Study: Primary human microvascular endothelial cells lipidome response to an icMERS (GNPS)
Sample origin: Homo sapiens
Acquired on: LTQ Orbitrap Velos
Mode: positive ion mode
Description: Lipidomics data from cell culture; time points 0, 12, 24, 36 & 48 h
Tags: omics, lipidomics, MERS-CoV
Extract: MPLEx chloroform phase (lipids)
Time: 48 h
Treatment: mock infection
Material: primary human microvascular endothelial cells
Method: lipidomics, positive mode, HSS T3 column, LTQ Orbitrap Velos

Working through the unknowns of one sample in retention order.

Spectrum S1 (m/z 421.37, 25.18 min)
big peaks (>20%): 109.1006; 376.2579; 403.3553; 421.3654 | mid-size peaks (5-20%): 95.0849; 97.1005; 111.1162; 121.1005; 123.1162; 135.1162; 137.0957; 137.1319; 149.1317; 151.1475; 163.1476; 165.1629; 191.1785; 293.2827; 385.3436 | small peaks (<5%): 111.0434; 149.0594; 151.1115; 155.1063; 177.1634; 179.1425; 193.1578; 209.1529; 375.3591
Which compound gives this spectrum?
By mass alone: 165.1629 C12H21+, 163.1476 C12H19+, 155.1063 C9H15O2+, 151.1475 C11H19+, 151.1115 C10H15O+, 149.1317 C11H17+, 137.1319 C10H17+, 137.0957 C9H13O+, 135.1162 C10H15+, 123.1162 C9H15+, 121.1005 C9H13+, 111.1162 C8H15+, 109.1006 C8H13+, 97.1005 C7H13+, 95.0849 C7H11+. Formula: undetermined. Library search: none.

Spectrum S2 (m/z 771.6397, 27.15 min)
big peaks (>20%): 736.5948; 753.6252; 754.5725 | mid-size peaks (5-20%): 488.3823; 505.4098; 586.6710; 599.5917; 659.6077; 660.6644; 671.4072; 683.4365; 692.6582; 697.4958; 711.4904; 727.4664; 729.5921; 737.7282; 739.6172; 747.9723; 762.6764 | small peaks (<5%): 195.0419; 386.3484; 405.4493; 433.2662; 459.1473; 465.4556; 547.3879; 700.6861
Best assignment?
Formula: undetermined. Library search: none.

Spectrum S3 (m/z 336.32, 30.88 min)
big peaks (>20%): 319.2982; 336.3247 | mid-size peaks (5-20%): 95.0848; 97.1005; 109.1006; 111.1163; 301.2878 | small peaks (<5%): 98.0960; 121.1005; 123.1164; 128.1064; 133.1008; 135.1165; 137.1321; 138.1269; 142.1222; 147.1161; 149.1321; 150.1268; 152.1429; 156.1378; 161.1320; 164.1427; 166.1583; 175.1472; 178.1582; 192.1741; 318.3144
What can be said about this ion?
By mass alone: 135.1165 C10H15+, 133.1008 C10H13+, 123.1164 C9H15+, 121.1005 C9H13+, 111.1163 C8H15+, 109.1006 C8H13+, 98.0960 C6H12N+, 97.1005 C7H13+, 95.0848 C7H11+. Formula: undetermined. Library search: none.

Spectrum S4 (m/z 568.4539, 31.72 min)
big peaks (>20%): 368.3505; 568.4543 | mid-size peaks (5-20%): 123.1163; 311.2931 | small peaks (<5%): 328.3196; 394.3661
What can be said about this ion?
By mass alone: 123.1163 C9H15+. Formula: undetermined. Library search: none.

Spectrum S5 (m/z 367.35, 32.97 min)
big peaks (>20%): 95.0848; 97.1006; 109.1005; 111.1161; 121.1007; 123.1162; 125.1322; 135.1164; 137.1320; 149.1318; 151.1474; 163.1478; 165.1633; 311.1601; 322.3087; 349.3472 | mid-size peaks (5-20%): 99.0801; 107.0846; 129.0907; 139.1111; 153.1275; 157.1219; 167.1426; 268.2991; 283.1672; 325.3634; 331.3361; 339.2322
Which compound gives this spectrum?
By mass alone: 167.1426 C11H19O+, 165.1633 C12H21+, 163.1478 C12H19+, 157.1219 C9H17O2+, 153.1275 C10H17O+, 151.1474 C11H19+, 149.1318 C11H17+, 137.1320 C10H17+, 135.1164 C10H15+, 129.0907 C7H13O2+, 125.1322 C9H17+, 123.1162 C9H15+, 121.1007 C9H13+, 111.1161 C8H15+, 109.1005 C8H13+, 107.0846 C8H11+, 97.1006 C7H13+, 95.0848 C7H11+. Formula: undetermined. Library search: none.

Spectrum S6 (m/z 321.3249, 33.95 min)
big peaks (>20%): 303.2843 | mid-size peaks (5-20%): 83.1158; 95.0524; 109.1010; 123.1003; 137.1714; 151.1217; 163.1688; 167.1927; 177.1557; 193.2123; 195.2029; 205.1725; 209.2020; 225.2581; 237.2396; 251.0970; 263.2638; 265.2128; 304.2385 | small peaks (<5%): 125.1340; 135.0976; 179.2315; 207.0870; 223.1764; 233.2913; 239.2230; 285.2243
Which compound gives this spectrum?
By mass alone: 151.1217 C9H15N2+, 109.1010 C8H13+. Formula: undetermined. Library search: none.

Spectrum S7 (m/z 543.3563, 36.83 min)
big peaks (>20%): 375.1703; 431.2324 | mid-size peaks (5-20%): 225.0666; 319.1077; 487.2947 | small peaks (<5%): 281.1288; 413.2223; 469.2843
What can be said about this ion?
Formula: undetermined. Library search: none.

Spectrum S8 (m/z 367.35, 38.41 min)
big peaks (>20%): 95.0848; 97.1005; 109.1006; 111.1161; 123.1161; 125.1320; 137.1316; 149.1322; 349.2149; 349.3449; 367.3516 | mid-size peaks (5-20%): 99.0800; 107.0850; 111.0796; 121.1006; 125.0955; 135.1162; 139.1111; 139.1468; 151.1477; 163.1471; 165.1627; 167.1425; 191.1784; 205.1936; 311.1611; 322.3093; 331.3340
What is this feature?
By mass alone: 167.1425 C11H19O+, 165.1627 C12H21+, 163.1471 C12H19+, 151.1477 C11H19+, 149.1322 C11H17+, 139.1468 C10H19+, 137.1316 C10H17+, 135.1162 C10H15+, 125.1320 C9H17+, 123.1161 C9H15+, 121.1006 C9H13+, 111.1161 C8H15+, 109.1006 C8H13+, 107.0850 C8H11+, 97.1005 C7H13+, 95.0848 C7H11+. Formula: undetermined. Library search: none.

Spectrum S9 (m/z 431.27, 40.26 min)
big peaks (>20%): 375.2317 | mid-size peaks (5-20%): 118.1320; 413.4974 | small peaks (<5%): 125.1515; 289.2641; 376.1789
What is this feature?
Formula: undetermined. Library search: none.

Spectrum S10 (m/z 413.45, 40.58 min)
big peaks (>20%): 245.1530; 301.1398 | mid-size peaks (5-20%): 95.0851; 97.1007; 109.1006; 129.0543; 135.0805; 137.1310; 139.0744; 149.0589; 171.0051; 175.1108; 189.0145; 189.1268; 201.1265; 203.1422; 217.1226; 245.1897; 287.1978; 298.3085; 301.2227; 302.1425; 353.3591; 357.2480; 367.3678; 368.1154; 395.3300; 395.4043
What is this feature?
By mass alone: 137.1310 C10H17+, 135.0805 C9H11O+, 129.0543 C6H9O3+, 109.1006 C8H13+, 97.1007 C7H13+, 95.0851 C7H11+. Formula: undetermined. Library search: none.

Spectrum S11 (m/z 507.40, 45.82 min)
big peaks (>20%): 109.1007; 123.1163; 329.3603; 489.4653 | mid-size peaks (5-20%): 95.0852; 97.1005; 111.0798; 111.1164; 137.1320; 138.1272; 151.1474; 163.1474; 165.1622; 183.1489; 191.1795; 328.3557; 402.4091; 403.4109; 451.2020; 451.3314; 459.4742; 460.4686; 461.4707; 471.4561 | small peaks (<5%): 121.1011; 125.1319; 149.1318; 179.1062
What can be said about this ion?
By mass alone: 165.1622 C12H21+, 163.1474 C12H19+, 151.1474 C11H19+, 138.1272 C9H16N+, 137.1320 C10H17+, 123.1163 C9H15+, 111.1164 C8H15+, 109.1007 C8H13+, 97.1005 C7H13+, 95.0852 C7H11+. Formula: undetermined. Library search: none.

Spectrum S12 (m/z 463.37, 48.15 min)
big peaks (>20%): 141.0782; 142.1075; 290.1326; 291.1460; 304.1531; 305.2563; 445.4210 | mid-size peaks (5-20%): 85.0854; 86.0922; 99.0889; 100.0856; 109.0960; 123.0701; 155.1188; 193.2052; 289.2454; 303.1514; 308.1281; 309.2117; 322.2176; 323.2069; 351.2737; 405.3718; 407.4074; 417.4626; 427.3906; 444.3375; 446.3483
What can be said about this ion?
By mass alone: 142.1075 C5H12N5+, 100.0856 C4H10N3+. Formula: undetermined. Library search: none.

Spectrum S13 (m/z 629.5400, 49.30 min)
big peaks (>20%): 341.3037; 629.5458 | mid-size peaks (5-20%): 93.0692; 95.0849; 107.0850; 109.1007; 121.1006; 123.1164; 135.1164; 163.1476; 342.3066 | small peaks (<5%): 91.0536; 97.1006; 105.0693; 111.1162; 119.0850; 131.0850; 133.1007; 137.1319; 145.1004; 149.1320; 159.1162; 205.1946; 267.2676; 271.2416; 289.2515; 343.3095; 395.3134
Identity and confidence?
By mass alone: 163.1476 C12H19+, 159.1162 C12H15+, 149.1320 C11H17+, 145.1004 C11H13+, 137.1319 C10H17+, 135.1164 C10H15+, 133.1007 C10H13+, 131.0850 C10H11+, 123.1164 C9H15+, 121.1006 C9H13+, 119.0850 C9H11+, 111.1162 C8H15+, 109.1007 C8H13+, 107.0850 C8H11+, 105.0693 C8H9+, 97.1006 C7H13+, 95.0849 C7H11+, 93.0692 C7H9+, 91.0536 C7H7+. Formula: undetermined. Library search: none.

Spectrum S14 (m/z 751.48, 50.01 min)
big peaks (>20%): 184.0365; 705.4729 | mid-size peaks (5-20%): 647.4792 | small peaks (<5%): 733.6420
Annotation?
Formula: undetermined. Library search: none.

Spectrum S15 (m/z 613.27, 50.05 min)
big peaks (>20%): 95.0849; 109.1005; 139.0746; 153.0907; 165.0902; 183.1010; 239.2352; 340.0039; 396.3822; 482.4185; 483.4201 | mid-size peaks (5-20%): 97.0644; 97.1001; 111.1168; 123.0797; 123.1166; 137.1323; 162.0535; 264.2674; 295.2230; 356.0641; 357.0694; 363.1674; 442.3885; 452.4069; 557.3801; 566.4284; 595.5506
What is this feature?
By mass alone: 137.1323 C10H17+, 123.1166 C9H15+, 111.1168 C8H15+, 109.1005 C8H13+, 97.1001 C7H13+, 95.0849 C7H11+. Formula: undetermined. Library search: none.

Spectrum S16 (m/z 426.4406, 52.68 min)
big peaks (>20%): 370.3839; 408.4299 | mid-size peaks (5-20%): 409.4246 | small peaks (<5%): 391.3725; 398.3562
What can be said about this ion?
Formula: undetermined. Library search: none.

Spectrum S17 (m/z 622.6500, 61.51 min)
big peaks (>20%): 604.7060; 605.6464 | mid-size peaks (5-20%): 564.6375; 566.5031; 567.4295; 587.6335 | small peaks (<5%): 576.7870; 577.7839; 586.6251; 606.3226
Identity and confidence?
Likely inorganic or metal-containing ion. Confidence 0.65.

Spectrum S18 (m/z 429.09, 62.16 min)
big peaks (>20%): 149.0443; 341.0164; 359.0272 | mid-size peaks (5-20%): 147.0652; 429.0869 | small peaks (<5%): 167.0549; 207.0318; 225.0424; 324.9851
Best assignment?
Likely siloxane background ion. Confidence 0.95.

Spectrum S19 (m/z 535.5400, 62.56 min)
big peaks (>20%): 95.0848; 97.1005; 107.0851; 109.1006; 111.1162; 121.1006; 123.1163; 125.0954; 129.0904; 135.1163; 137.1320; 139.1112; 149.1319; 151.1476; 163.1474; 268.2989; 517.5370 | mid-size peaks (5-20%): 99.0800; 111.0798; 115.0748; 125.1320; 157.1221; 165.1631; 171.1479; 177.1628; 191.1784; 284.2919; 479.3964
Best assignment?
By mass alone: 165.1631 C12H21+, 163.1474 C12H19+, 157.1221 C9H17O2+, 151.1476 C11H19+, 149.1319 C11H17+, 137.1320 C10H17+, 135.1163 C10H15+, 125.1320 C9H17+, 123.1163 C9H15+, 121.1006 C9H13+, 111.1162 C8H15+, 109.1006 C8H13+, 107.0851 C8H11+, 97.1005 C7H13+, 95.0848 C7H11+. Formula: undetermined. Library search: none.
